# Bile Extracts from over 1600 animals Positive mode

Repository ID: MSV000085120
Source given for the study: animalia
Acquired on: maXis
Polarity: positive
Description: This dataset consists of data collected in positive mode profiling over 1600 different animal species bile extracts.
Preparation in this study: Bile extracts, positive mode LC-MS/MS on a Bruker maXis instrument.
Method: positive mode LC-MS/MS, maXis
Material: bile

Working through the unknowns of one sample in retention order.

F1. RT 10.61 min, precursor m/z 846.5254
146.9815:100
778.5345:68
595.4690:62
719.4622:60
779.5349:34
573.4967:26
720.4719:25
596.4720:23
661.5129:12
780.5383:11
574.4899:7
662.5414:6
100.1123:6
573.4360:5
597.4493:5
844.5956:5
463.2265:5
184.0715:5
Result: Tentative composition C45H78NNaO10P+. Another ion of the same compound would help confirm this.
Annotated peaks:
- 100.1123 C6H14N+
- 146.9815 C2H5NaO4P+

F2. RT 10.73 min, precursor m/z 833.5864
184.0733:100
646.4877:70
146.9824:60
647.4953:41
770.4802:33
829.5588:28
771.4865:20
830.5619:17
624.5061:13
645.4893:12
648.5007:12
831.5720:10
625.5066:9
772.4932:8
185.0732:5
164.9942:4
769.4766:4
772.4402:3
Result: Tentatively the lipid PC 40:7 (C48H82NO8P, [M+H]+). The selected precursor is its M+1 isotope peak.

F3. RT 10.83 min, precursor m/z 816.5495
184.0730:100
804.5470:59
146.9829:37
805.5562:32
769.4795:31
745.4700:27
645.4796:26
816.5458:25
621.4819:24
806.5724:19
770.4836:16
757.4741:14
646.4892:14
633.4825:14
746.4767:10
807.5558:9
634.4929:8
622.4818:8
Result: Tentative composition C47H79NO8P+.
Annotated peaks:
- 146.9829 C4H4O4P+
- 645.4796 C36H70O7P+
- 745.4700 C42H68NO8P+•
- 746.4767 C42H69NO8P+ (C5H10 lost)
- 757.4741 C44H70O8P+ (C3H9N lost)
- 770.4836 C45H71O8P+•
- 816.5458 precursor

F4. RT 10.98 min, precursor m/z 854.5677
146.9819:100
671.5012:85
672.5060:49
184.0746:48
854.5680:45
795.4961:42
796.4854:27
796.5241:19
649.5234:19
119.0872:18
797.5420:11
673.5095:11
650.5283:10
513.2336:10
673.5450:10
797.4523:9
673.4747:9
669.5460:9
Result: Likely formula C48H82NO8P ([M+Na]+, ion C48H82NNaO8P+).
Annotated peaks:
- 146.9819 C2H5NaO4P+
- 513.2336 C27H39NaO6P+
- 795.4961 C45H73NaO8P+ (C3H9N lost)
- 796.4854 C44H72NNaO8P+ (C4H10 lost)
- 854.5680 precursor

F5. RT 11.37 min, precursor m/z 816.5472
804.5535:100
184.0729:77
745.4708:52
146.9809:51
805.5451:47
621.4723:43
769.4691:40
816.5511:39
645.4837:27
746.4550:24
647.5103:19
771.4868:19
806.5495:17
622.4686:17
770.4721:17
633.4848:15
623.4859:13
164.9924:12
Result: Tentative composition C47H79NO8P+.

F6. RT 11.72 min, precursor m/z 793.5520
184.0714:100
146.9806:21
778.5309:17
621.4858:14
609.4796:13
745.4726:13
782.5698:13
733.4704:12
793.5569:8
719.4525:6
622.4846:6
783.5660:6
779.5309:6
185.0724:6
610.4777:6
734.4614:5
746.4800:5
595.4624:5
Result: Tentative composition C45H79NO8P+.

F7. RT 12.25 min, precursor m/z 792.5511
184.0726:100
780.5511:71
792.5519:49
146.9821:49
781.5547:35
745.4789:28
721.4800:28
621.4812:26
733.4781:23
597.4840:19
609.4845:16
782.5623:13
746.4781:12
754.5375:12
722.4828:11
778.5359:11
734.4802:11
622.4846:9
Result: Tentative composition C45H79NO8P+.
Annotated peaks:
- 621.4812 C34H70O7P+
- 721.4800 C41H70O8P+ (C4H9N lost)
- 733.4781 C42H70O8P+ (C3H9N lost)
- 754.5375 C42H77NO8P+ (C3H2 lost)
- 778.5359 C44H77NO8P+ (CH2 lost)
- 792.5519 precursor
